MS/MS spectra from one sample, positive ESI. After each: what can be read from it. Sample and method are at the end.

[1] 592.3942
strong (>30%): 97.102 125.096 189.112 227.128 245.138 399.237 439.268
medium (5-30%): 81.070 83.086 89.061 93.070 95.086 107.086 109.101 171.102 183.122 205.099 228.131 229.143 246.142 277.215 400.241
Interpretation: Small ions: 109.101 C8H13+, 107.086 C8H11+, 97.102 C7H13+, 95.086 C7H11+, 93.070 C7H9+, 83.086 C6H11+, 81.070 C6H9+. RT 270 s.

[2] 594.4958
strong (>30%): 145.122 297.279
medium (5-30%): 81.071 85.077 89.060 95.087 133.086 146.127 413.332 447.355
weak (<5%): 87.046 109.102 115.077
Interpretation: Small ions: 133.086 C6H13O3+, 89.060 C4H9O2+, 81.071 C6H9+. Formula candidates: C32H68NO8+ 0.30. RT 354 s.

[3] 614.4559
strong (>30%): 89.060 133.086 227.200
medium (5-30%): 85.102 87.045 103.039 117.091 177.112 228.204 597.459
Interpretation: Small ions: 117.091 C6H13O2+, 103.039 C4H7O3+, 89.060 C4H9O2+, 87.045 C4H7O2+, 85.102 C6H13+. RT 328 s.

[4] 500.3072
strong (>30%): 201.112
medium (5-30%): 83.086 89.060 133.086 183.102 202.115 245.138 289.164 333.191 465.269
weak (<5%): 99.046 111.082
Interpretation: Likely formula C22H42O11 ([M+NH4]+, ion C22H46NO11+). A better scan would help confirm this. RT 189 s.
Fragment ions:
- 465.269 = C22H41O10+ (H2O + NH3 lost)
- 245.138 = C12H21O5+
- 201.112 = C10H17O4+
- 183.102 = C10H15O3+
- 133.086 = C6H13O3+
- 89.060 = C4H9O2+
- 83.086 = C6H11+

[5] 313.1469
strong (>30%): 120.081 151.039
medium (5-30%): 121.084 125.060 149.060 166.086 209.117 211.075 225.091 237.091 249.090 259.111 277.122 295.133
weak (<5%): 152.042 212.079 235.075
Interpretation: Small ions: 125.060 C7H9O2+, 120.081 C8H10N+. RT 148 s.

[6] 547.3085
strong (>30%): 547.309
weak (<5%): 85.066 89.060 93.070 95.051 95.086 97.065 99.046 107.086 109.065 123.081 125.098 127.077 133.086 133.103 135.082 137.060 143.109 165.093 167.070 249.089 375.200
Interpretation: Ion formula probably C25H48NaO11+. This ion alone may not settle the call. RT 220 s.

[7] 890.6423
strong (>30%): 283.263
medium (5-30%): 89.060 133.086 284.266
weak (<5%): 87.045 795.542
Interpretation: Likely CCCCCCCCCCCCCCCC(=O)OCCOCCOCCOCCOCCOCCOCCOCCOCCOCCOCCOCCOCCOCCO or a close isomer (C44H88O16, [M+NH4]+). RT 348 s.
Fragment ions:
- 283.263 = C18H35O2+
- 133.086 = C6H13O3+
- 89.060 = C4H9O2+
- 87.045 = C4H7O2+
Ranked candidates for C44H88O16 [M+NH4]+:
- CCCCCCCCCCCCCCCC(=O)OCCOCCOCCOCCOCCOCCOCCOCCOCCOCCOCCOCCOCCOCCO 0.73
- not listed 0.27

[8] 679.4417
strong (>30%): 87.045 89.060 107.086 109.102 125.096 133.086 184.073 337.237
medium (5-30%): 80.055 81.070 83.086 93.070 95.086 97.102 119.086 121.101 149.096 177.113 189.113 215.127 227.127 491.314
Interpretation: Formula candidates: C38H63O10+ 0.73. The first would be C38H62O10 as [M+H]+. Assuming C38H63O10+: peaks explained: 337.237 C20H33O4+, 227.127 C12H19O4+, 215.127 C11H19O4+, 189.113 C9H17O4+, 149.096 C10H13O+, 121.101 C9H13+, 119.086 C9H11+, 109.102 C8H13+, 107.086 C8H11+, 97.102 C7H13+, 95.086 C7H11+, 93.070 C7H9+, 87.045 C4H7O2+, 83.086 C6H11+, 81.070 C6H9+. RT 308 s.

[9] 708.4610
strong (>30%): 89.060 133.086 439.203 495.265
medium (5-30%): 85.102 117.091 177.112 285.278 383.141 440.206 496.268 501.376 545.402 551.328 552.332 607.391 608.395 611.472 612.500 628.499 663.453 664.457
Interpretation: Small ions: 117.091 C6H13O2+, 89.060 C4H9O2+, 85.102 C6H13+. RT 364 s.

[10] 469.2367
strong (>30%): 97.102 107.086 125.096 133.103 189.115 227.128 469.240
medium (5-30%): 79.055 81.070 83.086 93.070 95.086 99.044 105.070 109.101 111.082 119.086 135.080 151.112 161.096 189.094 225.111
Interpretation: Small ions: 151.112 C10H15O+, 119.086 C9H11+, 109.101 C8H13+, 107.086 C8H11+, 105.070 C8H9+, 99.044 C5H7O2+, 97.102 C7H13+, 95.086 C7H11+, 93.070 C7H9+, 83.086 C6H11+, 81.070 C6H9+, 79.055 C6H7+. Formula candidates: C23H37N2O6S+ 0.19. RT 251 s.

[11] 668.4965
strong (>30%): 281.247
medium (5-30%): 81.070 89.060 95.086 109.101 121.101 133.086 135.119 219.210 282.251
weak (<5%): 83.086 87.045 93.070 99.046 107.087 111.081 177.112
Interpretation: Likely formula C34H66O11 ([M+NH4]+, ion C34H70NO11+). RT 342 s.
Fragment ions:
- 281.247 = C18H33O2+
- 219.210 = C16H27+
- 177.112 = C8H17O4+
- 133.086 = C6H13O3+
- 121.101 = C9H13+
- 111.081 = C7H11O+
- 109.101 = C8H13+
- 95.086 = C7H11+
- 93.070 = C7H9+
- 89.060 = C4H9O2+
- 87.045 = C4H7O2+
- 83.086 = C6H11+
- 81.070 = C6H9+
Ranked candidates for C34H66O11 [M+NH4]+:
- CCCCCCC=CCCCCCCCC(=O)OCCOCCOCCOCCOCCOCCOCCOCCOCCO (in silico) 0.20
- not listed 0.80

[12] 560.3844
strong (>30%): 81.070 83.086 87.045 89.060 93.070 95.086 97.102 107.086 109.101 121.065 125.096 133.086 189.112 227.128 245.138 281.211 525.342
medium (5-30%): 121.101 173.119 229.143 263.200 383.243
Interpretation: Small ions: 133.086 C6H13O3+, 121.101 C9H13+, 121.065 C8H9O+, 109.101 C8H13+, 107.086 C8H11+, 97.102 C7H13+, 95.086 C7H11+, 93.070 C7H9+, 89.060 C4H9O2+, 87.045 C4H7O2+, 83.086 C6H11+, 81.070 C6H9+. RT 312 s.

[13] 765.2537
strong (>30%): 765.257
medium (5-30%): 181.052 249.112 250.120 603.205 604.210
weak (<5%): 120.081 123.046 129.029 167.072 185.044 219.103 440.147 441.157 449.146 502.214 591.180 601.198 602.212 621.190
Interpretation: Likely Eleutheroside E, COc1cc(C2OCC3C(c4cc(OC)c(OC5OC(CO)C(O)C(O)C5O)c(OC)c4)OCC23)cc(OC)c1OC1OC(CO)C(O)C(O)C1O or a close isomer (C34H46O18, [M+Na]+). RT 140 s.
Fragment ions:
- 765.257 = C34H46NaO18+ precursor
- 603.205 = C28H36NaO13+ (C6H10O5 lost)
- 449.146 = C22H25O10+
- 440.147 = C24H24O8+•
- 250.120 = C14H18O4+•
- 249.112 = C14H17O4+
- 185.044 = C8H9O5+
Ranked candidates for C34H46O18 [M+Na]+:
- Eleutheroside E, COc1cc(C2OCC3C(c4cc(OC)c(OC5OC(CO)C(O)C(O)C5O)c(OC)c4)OCC23)cc(OC)c1OC1OC(CO)C(O)C(O)C1O 0.76
- not listed 0.24

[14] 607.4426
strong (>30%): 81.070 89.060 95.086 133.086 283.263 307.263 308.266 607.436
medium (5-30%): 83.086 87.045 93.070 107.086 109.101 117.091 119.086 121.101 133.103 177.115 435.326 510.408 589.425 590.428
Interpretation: Small ions: 133.086 C6H13O3+, 121.101 C9H13+, 119.086 C9H11+, 117.091 C6H13O2+, 109.101 C8H13+, 107.086 C8H11+, 95.086 C7H11+, 93.070 C7H9+, 89.060 C4H9O2+, 87.045 C4H7O2+, 83.086 C6H11+, 81.070 C6H9+. RT 344 s.

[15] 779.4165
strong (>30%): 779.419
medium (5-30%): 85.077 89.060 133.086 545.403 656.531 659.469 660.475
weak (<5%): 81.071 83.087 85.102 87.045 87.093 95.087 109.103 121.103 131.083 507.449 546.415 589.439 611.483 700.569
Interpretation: Small ions: 89.060 C4H9O2+, 85.077 C4H9N2+. RT 365 s.

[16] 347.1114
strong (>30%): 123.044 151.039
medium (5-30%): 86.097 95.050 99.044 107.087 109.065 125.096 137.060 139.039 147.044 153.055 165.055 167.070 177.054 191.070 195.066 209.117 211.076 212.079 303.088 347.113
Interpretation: Small ions: 153.055 C8H9O3+, 139.039 C7H7O3+, 123.044 C7H7O2+, 109.065 C7H9O+, 99.044 C5H7O2+, 95.050 C6H7O+, 86.097 C5H12N+. Formula candidates: C17H16N4NaO3+ 0.09. RT 146 s.

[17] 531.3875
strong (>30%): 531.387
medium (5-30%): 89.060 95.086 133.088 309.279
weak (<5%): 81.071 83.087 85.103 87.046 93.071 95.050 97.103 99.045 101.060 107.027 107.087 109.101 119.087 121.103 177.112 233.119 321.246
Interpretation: The ion is C27H56NaO8+. This ion alone may not settle the call. RT 347 s.

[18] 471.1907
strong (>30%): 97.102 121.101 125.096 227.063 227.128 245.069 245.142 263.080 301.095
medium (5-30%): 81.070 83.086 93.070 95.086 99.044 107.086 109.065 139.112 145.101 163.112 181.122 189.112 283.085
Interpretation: Small ions: 145.101 C11H13+, 121.101 C9H13+, 109.065 C7H9O+, 107.086 C8H11+, 99.044 C5H7O2+, 97.102 C7H13+, 95.086 C7H11+, 93.070 C7H9+, 83.086 C6H11+, 81.070 C6H9+. Formula candidates: C28H27N2O5+ 0.24; C20H31N4O7S+ 0.10. RT 239 s.

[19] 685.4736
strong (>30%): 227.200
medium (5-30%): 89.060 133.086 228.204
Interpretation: Likely CCCCCCCCCCCC(=O)OCCOCCOCCOCCOCCOCCOCCOCCOCCOCCOCCO or a close isomer (C34H68O13, [M+H]+). Likely class: Fatty Acyls. RT 322 s.
Fragment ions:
- 227.200 = C14H27O2+
- 133.086 = C6H13O3+
- 89.060 = C4H9O2+
Ranked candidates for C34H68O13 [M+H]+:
- CCCCCCCCCCCC(=O)OCCOCCOCCOCCOCCOCCOCCOCCOCCOCCOCCO 0.74
- not listed 0.26

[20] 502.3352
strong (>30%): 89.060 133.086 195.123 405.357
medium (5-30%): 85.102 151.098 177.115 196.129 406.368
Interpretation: Ion formula probably C22H44N7O6+. This spectrum alone may not be enough to confirm it. RT 370 s.
Fragment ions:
- 195.123 = C8H19O5+
- 151.098 = C7H11N4+
- 85.102 = C6H13+

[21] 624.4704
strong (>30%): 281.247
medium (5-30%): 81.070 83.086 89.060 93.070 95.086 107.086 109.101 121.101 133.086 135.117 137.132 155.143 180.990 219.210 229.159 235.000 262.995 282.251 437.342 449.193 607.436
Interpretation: Likely formula C32H62O10 ([M+NH4]+, ion C32H66NO10+). A better scan would help confirm this. RT 342 s.
Fragment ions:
- 281.247 = C18H33O2+
- 229.159 = C16H21O+
- 219.210 = C16H27+
- 155.143 = C10H19O+
- 137.132 = C10H17+
- 135.117 = C10H15+
- 133.086 = C6H13O3+
- 121.101 = C9H13+
- 109.101 = C8H13+
- 107.086 = C8H11+
- 95.086 = C7H11+
- 93.070 = C7H9+
- 89.060 = C4H9O2+
- 83.086 = C6H11+
- 81.070 = C6H9+
Ranked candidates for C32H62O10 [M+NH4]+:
- CCCCCCC=CCCCCCCCC(=O)OCCOCCOCCOCCOCCOCCOCCOCCO (in silico) 0.14
- not listed 0.86

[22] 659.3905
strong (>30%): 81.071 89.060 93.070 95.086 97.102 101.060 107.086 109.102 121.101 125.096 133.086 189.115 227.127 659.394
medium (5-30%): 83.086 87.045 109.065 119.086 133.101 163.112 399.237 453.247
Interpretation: Small ions: 133.101 C10H13+, 133.086 C6H13O3+, 121.101 C9H13+, 119.086 C9H11+, 109.102 C8H13+, 109.065 C7H9O+, 107.086 C8H11+, 101.060 C5H9O2+, 97.102 C7H13+, 95.086 C7H11+, 93.070 C7H9+, 89.060 C4H9O2+, 87.045 C4H7O2+, 83.086 C6H11+, 81.071 C6H9+. Formula candidates: C36H55N2O9+ 0.09. RT 307 s.

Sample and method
Listed for the study as a whole: Homo sapiens, environmental samples
MS platform: Orbitrap (Q-Exactive)
Study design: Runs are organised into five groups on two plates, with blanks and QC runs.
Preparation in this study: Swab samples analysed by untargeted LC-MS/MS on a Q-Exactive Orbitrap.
Sample: material: swab
